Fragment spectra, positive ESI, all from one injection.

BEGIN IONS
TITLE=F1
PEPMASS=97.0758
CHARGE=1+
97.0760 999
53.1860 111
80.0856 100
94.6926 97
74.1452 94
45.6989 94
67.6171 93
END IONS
Ion formula probably C5H9N2+. A better scan would help confirm this. RT = 12.9 min CE 50.

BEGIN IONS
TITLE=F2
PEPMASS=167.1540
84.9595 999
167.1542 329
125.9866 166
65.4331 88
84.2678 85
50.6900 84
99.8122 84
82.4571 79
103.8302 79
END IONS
Likely inorganic or metal-containing ion. A better scan would help confirm this. Confidence 0.78. The spectrum may be mixed. RT = 13.0 min CE 50.

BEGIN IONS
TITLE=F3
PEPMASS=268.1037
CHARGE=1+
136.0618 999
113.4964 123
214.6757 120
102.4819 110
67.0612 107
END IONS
Composition C10H14N5O4+; not identified further. A better scan would help confirm this. Confidence 0.97. RT = 12.9 min CE 50.
Peak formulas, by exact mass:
- m/z 136.0618 C5H6N5+
Chance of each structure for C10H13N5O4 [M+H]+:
- 2-(hydroxymethyl)-5-(2-imino-1H-purin-9-yl)oxolane-3,4-diol, N=c1nc2c(c[nH]1)ncn2C1OC(CO)C(O)C1O (14%)
- Adenosine, Nc1ncnc2c1ncn2C1OC(CO)C(O)C1O (5%)
- 2-(6-aminopurin-9-yl)oxane-3,4,5-triol, Nc1ncnc2c1ncn2C1OCC(O)C(O)C1O (4%)
- none of these (77%)

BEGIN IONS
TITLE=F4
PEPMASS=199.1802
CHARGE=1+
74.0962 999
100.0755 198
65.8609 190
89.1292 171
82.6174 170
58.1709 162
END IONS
Likely formula C11H22N2O ([M+H]+, ion C11H23N2O+). Class: Organic carbonic acids and derivatives. Confidence 0.89. RT = 12.9 min CE 50.
Peak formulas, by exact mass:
- m/z 74.0962 C4H12N+
- m/z 100.0755 C5H10NO+ (loss of C6H13N)
Chance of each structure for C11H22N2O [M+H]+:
- 3-cyclohexyl-1,1-diethylurea, CCN(CC)C(=O)NC1CCCCC1 (21%)
- none of these (79%)

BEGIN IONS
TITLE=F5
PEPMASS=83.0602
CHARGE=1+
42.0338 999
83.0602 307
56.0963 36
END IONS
Composition C4H7N2+; not identified further. A better scan would help confirm this. Confidence 0.98. RT = 12.9 min CE 50.
Peak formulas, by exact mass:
- m/z 42.0338 C2H4N+ (loss of C2H3N)
- m/z 83.0602 precursor

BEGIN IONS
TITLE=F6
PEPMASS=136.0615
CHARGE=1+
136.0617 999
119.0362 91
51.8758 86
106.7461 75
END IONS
Composition C5H6N5+; not identified further. A better scan would help confirm this. RT = 13.0 min CE 50.

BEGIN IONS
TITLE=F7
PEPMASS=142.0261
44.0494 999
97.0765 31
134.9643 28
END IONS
Tentatively Ethanolamine phosphate, NCCOP(=O)(O)O or a related isomer (C2H8NO4P, [M+H]+). Class: Organic phosphoric acids and derivatives. Confidence 0.65. RT = 13.0 min CE 50.
Peak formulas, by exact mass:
- m/z 44.0494 C2H6N+ (loss of H3PO4)
Chance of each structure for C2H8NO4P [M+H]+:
- Ethanolamine phosphate, NCCOP(=O)(O)O (34%)
- none of these (66%)

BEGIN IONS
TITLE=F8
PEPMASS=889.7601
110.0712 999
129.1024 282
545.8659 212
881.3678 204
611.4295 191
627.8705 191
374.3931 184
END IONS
By mass alone: 129.1024 C6H13N2O+, 110.0712 C5H8N3+. Possible markers: 110.0712 (histidine immonium). Formula: undetermined. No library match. The spectrum may be mixed. RT = 12.9 min CE 50.

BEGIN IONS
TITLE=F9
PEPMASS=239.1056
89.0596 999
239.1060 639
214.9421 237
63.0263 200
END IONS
Ion formula probably C8H19N2O4S+. Confidence 0.60. The spectrum may be mixed. RT = 12.9 min CE 50.
Peak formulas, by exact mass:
- m/z 63.0263 C2H7S+
- m/z 89.0596 C4H9O2+
- m/z 239.1060 precursor
Chance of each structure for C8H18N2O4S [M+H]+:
- 4-(2-Hydroxyethyl)-1-piperazineethanesulfonic acid, O=S(=O)(O)CCN1CCN(CCO)CC1 (14%)
- none of these (86%)

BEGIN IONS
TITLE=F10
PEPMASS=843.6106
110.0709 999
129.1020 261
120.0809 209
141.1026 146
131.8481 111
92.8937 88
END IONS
By mass alone: 129.1020 C6H13N2O+, 120.0809 C8H10N+, 110.0709 C5H8N3+. Possible markers: 120.0809 (phenylalanine immonium), 110.0709 (histidine immonium). Formula: undetermined. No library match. The spectrum may be mixed. RT = 12.9 min CE 50.

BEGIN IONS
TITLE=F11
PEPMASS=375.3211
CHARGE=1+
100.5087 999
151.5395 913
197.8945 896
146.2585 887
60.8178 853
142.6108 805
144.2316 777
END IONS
Ion formula probably C20H43N2O4+. A better scan would help confirm this. Much of the strong signal is not assigned to this ion. RT = 12.9 min CE 50.

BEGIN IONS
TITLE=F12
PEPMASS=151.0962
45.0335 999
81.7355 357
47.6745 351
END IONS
Composition C6H15O4+; not identified further. A better scan would help confirm this. Confidence 0.97. RT = 12.9 min CE 50.
Peak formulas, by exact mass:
- m/z 45.0335 C2H5O+
Chance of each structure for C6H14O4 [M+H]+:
- Triethylene glycol, OCCOCCOCCO (11%)
- 2,4-dimethoxybutane-1,3-diol, COCC(O)C(CO)OC (4%)
- none of these (85%)

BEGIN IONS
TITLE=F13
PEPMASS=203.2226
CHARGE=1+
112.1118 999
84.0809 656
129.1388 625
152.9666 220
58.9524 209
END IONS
Likely formula C10H26N4 ([M+H]+, ion C10H27N4+). Much of the strong signal is not assigned to this ion. RT = 12.9 min CE 50.

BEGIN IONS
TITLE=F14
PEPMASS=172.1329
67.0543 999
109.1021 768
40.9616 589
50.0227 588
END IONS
Likely formula C9H17NO2 ([M+H]+, ion C9H18NO2+). Confidence 0.71. RT = 12.9 min CE 50.
Peak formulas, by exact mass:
- m/z 67.0543 C5H7+
Chance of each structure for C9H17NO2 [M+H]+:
- 1-Amino-4-ethylcyclohexanecarboxylic acid, CCC1CCC(N)(C(=O)O)CC1 (29%)
- gabapentin, NCC1(CC(=O)O)CCCCC1 (4%)
- none of these (67%)

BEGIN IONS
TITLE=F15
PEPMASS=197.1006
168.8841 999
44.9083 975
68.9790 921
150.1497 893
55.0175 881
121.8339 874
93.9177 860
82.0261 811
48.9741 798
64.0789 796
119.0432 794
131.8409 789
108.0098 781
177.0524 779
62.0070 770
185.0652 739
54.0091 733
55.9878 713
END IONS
Composition C6H14N4NaO2+; not identified further. A better scan would help confirm this. Much of the strong signal is not assigned to this ion. RT = 13.0 min CE 50.

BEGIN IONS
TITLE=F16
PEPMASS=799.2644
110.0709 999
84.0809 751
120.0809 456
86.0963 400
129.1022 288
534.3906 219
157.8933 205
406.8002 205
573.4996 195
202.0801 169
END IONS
By mass alone: 129.1022 C6H13N2O+, 120.0809 C8H10N+, 110.0709 C5H8N3+, 86.0963 C5H12N+, 84.0809 C5H10N+. Possible markers: 120.0809 (phenylalanine immonium), 110.0709 (histidine immonium), 86.0963 (leucine or isoleucine immonium). Formula: undetermined. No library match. The spectrum may be mixed. RT = 13.0 min CE 50.

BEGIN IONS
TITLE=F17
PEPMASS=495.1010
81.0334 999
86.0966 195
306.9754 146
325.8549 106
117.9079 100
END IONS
Likely formula C14H26N4O10P2 ([M+Na]+, ion C14H26N4NaO10P2+). Class: Organooxygen compounds. Another ion of the same compound would help confirm this. Confidence 0.73. RT = 13.0 min CE 50.
Peak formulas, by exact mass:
- m/z 81.0334 C5H5O+
- m/z 86.0966 C5H12N+

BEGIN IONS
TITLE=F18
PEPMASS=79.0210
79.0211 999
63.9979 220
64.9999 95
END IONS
Likely Dimethyl sulfoxide, C[S+](C)[O-] (C2H6OS, [M+H]+). A better scan would help confirm this. Confidence 0.84. RT = 13.0 min CE 50.
Chance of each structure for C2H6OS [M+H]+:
- Dimethyl sulfoxide, C[S+](C)[O-] (84%)
- none of these (16%)

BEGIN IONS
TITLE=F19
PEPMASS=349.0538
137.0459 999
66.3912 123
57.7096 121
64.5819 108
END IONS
Tentatively Inosine-5'-monophosphate, O=c1nc[nH]c2c1ncn2C1OC(COP(=O)(O)O)C(O)C1O or a related isomer (C10H13N4O8P, [M+H]+). A better scan would help confirm this. Confidence 0.60. RT = 12.9 min CE 50.
Peak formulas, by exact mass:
- m/z 137.0459 C5H5N4O+
Chance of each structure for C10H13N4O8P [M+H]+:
- Inosine-5'-monophosphate, O=c1nc[nH]c2c1ncn2C1OC(COP(=O)(O)O)C(O)C1O (44%)
- O=P(O)(O)OCC1OC(n2cnc3nc(O)ncc32)C(O)C1O (4%)
- Inosine 2'-phosphate, O=c1nc[nH]c2c1ncn2C1OC(CO)C(O)C1OP(=O)(O)O (3%)
- none of these (49%)

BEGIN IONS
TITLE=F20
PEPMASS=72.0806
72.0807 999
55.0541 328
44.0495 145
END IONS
Likely formula C4H9N ([M+H]+, ion C4H10N+). Confidence 0.88. RT = 12.9 min CE 50.
Peak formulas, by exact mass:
- m/z 44.0495 C2H6N+ (loss of C2H4)
- m/z 55.0541 C4H7+ (loss of NH3)
- m/z 72.0807 precursor
Chance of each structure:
- Pyrrolidine, C1CCNC1 as [M+H]+ (22%)
- 1-aminobutan-2-ol, CCC(O)CN as [M+H-H2O]+ (3%)
- none of these (75%)

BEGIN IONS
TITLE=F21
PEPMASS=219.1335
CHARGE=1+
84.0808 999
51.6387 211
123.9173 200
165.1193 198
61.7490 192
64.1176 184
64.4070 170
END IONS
Composition C9H19N2O4+; not identified further. Much of the strong signal is not assigned to this ion. RT = 12.9 min CE 50.

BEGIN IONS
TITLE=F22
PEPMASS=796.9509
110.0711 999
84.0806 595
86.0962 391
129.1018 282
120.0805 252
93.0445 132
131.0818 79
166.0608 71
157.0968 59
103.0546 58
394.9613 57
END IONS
By mass alone: 157.0968 C7H13N2O2+, 131.0818 C5H11N2O2+, 129.1018 C6H13N2O+, 120.0805 C8H10N+, 110.0711 C5H8N3+, 103.0546 C8H7+, 93.0445 C5H5N2+, 86.0962 C5H12N+, 84.0806 C5H10N+. Possible markers: 120.0805 (phenylalanine immonium), 110.0711 (histidine immonium), 86.0962 (leucine or isoleucine immonium). Formula: undetermined. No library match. The spectrum may be mixed. RT = 13.0 min CE 50.

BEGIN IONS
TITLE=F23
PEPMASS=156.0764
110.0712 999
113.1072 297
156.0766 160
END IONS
Likely formula C6H9N3O2 ([M+H]+, ion C6H10N3O2+). A better scan would help confirm this. Confidence 0.78. RT = 12.9 min CE 50.
Peak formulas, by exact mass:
- m/z 110.0712 C5H8N3+ (loss of CH2O2)
- m/z 156.0766 precursor
Chance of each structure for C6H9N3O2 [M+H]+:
- histidine, NC(Cc1c[nH]cn1)C(=O)O (31%)
- none of these (69%)

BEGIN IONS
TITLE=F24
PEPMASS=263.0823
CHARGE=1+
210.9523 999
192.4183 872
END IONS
Ion formula probably C8H20KN2O3S+. Another ion of the same compound would help confirm this. Much of the strong signal is not assigned to this ion. RT = 13.0 min CE 50.

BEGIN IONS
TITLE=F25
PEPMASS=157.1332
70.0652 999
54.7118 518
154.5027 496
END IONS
Composition C8H17N2O+; not identified further. A better scan would help confirm this. Much of the strong signal is not assigned to this ion. RT = 12.9 min CE 50.

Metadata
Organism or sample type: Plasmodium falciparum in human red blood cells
Instrument: Thermo Orbitrap Exploris 240
Time: 12 h
Dose: 41 µM
Strain: PfD7-GFP
Health: infected
Material: red blood cells
This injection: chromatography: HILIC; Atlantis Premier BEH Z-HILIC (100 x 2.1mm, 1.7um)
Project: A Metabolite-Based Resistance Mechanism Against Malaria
